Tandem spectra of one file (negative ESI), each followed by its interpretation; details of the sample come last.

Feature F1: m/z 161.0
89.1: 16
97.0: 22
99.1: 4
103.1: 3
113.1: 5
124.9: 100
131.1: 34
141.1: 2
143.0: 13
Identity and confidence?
Best ion formula, uncertain: C6H3Cl2O-. May be an in-source fragment. Retention 27.1 min. CE 35.

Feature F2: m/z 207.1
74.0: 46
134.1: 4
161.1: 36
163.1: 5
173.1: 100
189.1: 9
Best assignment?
Best ion formula, uncertain: C10H11N2OS-. May be an in-source fragment. Retention 27.1 min. CE 35.

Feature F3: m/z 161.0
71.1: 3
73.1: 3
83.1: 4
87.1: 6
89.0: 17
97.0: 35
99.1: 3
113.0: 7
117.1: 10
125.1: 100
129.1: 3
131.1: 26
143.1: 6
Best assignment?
Best ion formula, uncertain: C6H3Cl2O-. May be an in-source fragment. Retention 27.2 min. CE 35.

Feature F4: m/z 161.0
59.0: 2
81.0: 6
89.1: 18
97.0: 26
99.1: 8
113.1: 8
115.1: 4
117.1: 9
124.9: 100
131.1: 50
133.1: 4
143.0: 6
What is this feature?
Best ion formula, uncertain: C6H3Cl2O-. May be an in-source fragment. Retention 27.2 min. CE 35.

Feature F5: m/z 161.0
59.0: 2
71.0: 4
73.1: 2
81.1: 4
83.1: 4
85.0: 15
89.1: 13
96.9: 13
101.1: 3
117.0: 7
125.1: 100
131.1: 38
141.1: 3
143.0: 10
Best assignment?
Best ion formula, uncertain: C6H3Cl2O-. May be an in-source fragment. Retention 27.2 min. CE 35.

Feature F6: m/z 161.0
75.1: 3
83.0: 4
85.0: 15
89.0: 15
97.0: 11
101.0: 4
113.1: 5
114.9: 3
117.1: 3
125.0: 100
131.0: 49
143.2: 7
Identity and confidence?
Best ion formula, uncertain: C6H3Cl2O-. May be an in-source fragment. Retention 27.3 min. CE 35.

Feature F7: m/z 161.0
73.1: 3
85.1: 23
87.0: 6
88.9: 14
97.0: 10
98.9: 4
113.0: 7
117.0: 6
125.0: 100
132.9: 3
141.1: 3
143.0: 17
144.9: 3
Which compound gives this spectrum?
Best ion formula, uncertain: C6H3Cl2O-. May be an in-source fragment. Retention 27.3 min. CE 35.

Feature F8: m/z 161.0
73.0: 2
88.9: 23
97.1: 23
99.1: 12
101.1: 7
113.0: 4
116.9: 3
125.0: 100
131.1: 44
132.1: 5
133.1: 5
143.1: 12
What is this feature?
Best ion formula, uncertain: C6H3Cl2O-. May be an in-source fragment. Retention 27.3 min. CE 35.

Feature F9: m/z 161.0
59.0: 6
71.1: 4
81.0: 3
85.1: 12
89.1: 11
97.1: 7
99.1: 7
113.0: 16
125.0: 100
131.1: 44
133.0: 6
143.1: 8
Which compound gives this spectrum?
Best ion formula, uncertain: C6H3Cl2O-. May be an in-source fragment. Retention 27.4 min. CE 35.

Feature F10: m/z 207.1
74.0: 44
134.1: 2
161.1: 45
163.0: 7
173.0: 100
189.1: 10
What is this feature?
Best ion formula, uncertain: C10H11N2OS-. May be an in-source fragment. Retention 27.4 min. CE 35.

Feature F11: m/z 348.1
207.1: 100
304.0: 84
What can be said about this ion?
[M-H]- of C16H19N3O4S; a weak lead is Ampicillin, CC1(C)SC2C(NC(=O)C(N)c3ccccc3)C(=O)N2C1C(=O)O or something close to it. This scan alone may not settle the call. Retention 27.4 min. CE 35.
Chance of each structure for C16H19N3O4S [M-H]-: 0.68 Ampicillin, CC1(C)SC2C(NC(=O)C(N)c3ccccc3)C(=O)N2C1C(=O)O; 0.03 Penicillin T, CC1(C)SC2C(NC(=O)Cc3ccc(N)cc3)C(=O)N2C1C(=O)O; 0.29 other

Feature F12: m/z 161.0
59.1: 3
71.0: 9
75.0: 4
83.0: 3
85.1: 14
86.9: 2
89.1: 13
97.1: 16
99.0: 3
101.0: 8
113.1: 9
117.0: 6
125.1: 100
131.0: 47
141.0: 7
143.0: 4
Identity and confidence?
Best ion formula, uncertain: C6H3Cl2O-. May be an in-source fragment. Retention 27.4 min. CE 35.

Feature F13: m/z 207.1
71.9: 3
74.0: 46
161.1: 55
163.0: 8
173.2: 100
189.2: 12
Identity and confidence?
Best ion formula, uncertain: C10H11N2OS-. May be an in-source fragment. Retention 27.4 min. CE 35.

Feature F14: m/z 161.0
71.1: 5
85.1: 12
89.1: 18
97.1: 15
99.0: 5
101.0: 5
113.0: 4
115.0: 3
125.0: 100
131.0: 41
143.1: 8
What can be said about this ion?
Best ion formula, uncertain: C6H3Cl2O-. May be an in-source fragment. Retention 27.4 min. CE 35.

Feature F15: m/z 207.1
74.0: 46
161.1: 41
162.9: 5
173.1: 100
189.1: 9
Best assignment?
Best ion formula, uncertain: C10H11N2OS-. May be an in-source fragment. Retention 27.4 min. CE 35.

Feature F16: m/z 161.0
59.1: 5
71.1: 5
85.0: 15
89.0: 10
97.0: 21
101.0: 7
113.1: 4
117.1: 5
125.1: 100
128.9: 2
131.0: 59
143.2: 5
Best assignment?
Best ion formula, uncertain: C6H3Cl2O-. May be an in-source fragment. Retention 27.5 min. CE 35.

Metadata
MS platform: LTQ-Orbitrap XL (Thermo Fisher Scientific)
Sample metadata: blank or medium control
Title: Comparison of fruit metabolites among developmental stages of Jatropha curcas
